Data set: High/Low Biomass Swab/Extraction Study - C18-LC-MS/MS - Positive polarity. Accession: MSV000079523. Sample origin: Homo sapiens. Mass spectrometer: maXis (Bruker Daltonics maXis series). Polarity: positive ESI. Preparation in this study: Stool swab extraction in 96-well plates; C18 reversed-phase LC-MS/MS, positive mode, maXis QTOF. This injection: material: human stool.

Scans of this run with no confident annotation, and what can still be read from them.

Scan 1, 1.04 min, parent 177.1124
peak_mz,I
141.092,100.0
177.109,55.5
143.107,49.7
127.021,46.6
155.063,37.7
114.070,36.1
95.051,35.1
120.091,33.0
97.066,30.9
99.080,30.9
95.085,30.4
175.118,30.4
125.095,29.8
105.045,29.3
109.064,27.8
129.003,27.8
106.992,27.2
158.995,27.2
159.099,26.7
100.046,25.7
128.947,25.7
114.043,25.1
Mass differences fit 2 H2O to 141.092.

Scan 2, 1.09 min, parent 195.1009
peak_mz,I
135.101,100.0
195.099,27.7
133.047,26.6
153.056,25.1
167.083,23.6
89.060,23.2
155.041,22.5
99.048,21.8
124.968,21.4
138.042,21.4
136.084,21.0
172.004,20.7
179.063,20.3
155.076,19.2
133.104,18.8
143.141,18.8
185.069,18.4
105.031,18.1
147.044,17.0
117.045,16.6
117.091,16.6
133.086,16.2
Low-mass fragments fit 89.060 C4H9O2+.

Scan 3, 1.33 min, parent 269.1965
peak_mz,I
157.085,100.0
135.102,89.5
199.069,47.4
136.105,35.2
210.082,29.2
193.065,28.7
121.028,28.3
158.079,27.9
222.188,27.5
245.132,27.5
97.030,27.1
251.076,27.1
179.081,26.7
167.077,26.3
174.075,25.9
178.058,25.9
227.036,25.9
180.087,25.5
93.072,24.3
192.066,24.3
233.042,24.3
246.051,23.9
The ion at 135.102 would be the monomer if this is a proton-bound dimer. Low-mass fragments fit 135.102 C6H15O3+.

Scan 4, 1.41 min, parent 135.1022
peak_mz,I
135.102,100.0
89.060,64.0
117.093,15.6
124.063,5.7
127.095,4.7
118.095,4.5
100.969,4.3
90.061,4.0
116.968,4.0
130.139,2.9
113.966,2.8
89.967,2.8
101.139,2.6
Mass differences fit C2H6O to 89.060. Likely 2-(2-Ethoxyethoxy)ethanol, CCOCCOCCO (C6H14O3, [M+H]+). This scan alone may not settle the call.
Possible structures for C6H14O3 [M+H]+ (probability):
- 2-(2-Ethoxyethoxy)ethanol, CCOCCOCCO: 0.75
- none of these: 0.25

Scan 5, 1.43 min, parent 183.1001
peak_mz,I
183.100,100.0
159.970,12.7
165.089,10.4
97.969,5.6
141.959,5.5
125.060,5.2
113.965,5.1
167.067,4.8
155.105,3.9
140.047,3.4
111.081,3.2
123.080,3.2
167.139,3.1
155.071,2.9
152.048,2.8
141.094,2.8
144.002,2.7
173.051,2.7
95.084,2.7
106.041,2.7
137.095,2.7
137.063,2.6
Mass differences fit H2O to 165.089, CO to 155.105, CH2O2 to 137.095. Ion formula probably C10H15O3+. This spectrum alone may not be enough to confirm it.

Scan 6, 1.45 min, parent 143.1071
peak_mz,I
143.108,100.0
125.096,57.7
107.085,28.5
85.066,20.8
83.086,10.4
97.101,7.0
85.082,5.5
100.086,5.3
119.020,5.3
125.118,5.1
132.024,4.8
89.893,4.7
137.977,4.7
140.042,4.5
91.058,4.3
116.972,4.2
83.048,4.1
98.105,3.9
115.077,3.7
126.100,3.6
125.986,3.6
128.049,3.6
Mass differences fit H2O to 125.096, CH2O2 to 97.101, C2H4O2 to 83.086. C8H15O2+; most likely C8H14O2 as [M+H]+. No structure assigned. This scan alone may not settle the call.
Possible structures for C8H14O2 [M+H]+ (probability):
- 4,6-dimethyloxepan-2-one, CC1COC(=O)CC(C)C1: 0.06
- CCCC1CCCC(=O)O1: 0.05
- 4-butyl-2-methylidene-1,3-dioxolane, C=C1OCC(CCCC)O1: 0.03
- none of these: 0.86

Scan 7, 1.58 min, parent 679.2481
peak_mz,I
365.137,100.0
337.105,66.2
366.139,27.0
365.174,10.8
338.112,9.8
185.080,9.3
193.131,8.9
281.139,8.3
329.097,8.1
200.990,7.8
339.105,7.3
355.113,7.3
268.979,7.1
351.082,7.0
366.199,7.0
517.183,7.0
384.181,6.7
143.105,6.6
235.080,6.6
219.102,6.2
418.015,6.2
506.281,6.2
Ion formula probably C35H35N8O5S+.
Possible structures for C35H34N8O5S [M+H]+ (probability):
- [C-]#[N+]C(=Cc1cc2c(s1)-c1ccc(N(C)CCOC(=O)NCc3ccc(COc4nc(N)nc5nc[nH]c45)cc3)cc1C2(C)C)C(=O)OC: 0.29
- COC(=O)C(C#N)=Cc1cc2c(s1)-c1ccc(N(C)CCOC(=O)NCc3ccc(COc4nc(N)nc5nc[nH]c45)cc3)cc1C2(C)C: 0.11
- none of these: 0.60

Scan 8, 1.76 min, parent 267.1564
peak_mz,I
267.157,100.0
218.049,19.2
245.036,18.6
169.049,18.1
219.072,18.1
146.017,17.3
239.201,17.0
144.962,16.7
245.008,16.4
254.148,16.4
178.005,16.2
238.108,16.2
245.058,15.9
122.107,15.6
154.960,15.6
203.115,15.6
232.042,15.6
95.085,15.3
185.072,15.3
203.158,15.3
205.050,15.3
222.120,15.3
Ion formula probably C13H24NaO4+. This spectrum alone may not be enough to confirm it. Much of the strong signal is not assigned to this ion.

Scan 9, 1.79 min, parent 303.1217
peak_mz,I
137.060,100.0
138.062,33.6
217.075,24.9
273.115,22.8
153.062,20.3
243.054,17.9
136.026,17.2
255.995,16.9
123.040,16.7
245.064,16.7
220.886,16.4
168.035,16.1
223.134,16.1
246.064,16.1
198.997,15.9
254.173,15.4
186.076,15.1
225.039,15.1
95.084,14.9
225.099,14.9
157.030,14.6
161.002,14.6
Ion formula probably C17H19O5+. This scan alone may not settle the call. Much of the strong signal is not assigned to this ion.

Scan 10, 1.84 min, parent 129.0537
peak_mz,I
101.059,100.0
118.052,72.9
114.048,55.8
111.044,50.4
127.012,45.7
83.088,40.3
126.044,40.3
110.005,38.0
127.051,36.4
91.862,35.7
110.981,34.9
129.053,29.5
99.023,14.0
Mass differences fit H2O to 111.044, CO to 101.059.

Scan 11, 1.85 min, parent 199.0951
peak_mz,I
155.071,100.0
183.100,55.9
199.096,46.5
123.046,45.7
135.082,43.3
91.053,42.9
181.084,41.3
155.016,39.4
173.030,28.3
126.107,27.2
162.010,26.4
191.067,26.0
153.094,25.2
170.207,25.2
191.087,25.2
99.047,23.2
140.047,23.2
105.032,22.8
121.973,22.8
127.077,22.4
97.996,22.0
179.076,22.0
Mass differences fit H2O to 181.084. Ion formula probably C10H15O4+. This scan alone may not settle the call. Much of the strong signal is not assigned to this ion.

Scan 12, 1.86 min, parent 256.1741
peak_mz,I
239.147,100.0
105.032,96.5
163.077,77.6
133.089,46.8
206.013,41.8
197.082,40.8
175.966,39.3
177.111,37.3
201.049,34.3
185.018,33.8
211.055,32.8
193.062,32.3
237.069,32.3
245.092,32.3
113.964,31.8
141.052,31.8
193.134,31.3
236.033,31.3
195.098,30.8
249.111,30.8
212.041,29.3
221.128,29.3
Mass differences fit NH3 to 239.147.

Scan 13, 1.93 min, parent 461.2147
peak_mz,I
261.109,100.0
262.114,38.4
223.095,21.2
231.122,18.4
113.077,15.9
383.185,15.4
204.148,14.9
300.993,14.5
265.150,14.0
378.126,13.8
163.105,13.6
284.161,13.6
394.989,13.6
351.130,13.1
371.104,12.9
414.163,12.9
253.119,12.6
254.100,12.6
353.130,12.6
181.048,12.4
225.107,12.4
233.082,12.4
No confident match or formula.

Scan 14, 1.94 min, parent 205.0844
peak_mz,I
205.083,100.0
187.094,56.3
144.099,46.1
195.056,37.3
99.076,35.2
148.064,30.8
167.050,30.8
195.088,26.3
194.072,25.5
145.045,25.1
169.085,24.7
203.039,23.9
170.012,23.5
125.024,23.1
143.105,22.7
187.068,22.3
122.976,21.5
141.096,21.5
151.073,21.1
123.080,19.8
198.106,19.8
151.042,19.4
Ion formula probably C10H14NaO3+. Another ion of the same compound would help confirm this. Much of the strong signal is not assigned to this ion.

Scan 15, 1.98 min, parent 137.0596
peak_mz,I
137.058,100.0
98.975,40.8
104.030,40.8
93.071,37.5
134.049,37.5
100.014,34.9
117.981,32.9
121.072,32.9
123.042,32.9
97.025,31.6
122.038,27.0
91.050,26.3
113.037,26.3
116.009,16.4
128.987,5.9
Mass differences fit CO2 to 93.071. Low-mass fragments fit 93.071 C7H9+.

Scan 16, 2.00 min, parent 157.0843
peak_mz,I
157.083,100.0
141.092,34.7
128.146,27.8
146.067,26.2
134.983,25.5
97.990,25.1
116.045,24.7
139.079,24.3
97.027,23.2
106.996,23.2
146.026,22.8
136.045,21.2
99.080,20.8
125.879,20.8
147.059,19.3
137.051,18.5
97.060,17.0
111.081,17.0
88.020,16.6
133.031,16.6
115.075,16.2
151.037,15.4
Unassigned.

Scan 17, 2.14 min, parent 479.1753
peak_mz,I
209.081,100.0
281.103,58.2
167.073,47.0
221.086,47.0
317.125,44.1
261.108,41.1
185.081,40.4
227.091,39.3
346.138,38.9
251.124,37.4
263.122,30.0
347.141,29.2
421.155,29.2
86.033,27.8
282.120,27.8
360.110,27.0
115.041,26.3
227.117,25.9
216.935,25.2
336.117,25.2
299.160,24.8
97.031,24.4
Mass differences fit C6H10O5 to 317.125. Ion formula C20H31O13+; adduct and structure open. This scan alone may not settle the call. Much of the strong signal is not assigned to this ion.

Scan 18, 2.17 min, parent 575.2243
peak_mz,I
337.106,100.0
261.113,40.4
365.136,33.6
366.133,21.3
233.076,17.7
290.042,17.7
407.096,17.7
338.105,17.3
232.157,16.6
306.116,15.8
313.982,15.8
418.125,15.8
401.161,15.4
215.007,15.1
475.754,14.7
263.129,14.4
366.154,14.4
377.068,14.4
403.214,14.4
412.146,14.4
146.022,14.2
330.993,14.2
Tentative formulas, best first: C28H35N2O11+ (92% of fragment height).

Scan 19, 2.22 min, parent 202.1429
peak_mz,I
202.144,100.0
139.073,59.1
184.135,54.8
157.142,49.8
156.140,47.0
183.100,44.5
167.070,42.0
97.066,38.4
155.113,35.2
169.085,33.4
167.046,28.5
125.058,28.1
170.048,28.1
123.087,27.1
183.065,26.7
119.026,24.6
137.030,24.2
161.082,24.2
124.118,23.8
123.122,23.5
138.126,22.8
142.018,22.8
Mass differences fit CH2O2 + H2O to 138.126. Ion formula C10H20NO3+; adduct and structure open. This scan alone may not settle the call. Much of the strong signal is not assigned to this ion.

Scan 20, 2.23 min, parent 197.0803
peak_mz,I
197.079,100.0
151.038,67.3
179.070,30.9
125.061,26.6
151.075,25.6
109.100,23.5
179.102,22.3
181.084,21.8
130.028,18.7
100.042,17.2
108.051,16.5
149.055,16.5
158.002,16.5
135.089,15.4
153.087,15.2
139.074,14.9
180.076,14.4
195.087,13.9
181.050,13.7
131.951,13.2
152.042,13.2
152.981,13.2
Mass differences fit H2O to 179.070, CH2O2 to 151.075, C2H6O to 151.038. Fragments: 179.070 C10H11O3+, 151.038 C8H7O3+, 125.061 C7H9O2+. Ion formula probably C10H13O4+.

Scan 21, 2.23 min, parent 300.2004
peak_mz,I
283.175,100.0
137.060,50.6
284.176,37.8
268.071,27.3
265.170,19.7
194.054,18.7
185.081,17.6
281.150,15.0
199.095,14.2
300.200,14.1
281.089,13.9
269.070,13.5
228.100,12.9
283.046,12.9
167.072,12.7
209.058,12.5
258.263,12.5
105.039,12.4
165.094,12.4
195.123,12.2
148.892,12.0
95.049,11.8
Mass differences fit NH3 to 283.175. Ion formula probably C12H30NO7+. This scan alone may not settle the call. Much of the strong signal is not assigned to this ion.

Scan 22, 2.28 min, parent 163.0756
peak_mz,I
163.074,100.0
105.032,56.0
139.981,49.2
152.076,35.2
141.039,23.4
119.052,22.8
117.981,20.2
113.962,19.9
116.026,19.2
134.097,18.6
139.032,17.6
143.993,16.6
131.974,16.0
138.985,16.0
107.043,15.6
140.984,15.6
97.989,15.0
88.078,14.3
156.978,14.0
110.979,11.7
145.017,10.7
Ion formula probably C10H11O2+. Much of the strong signal is not assigned to this ion.
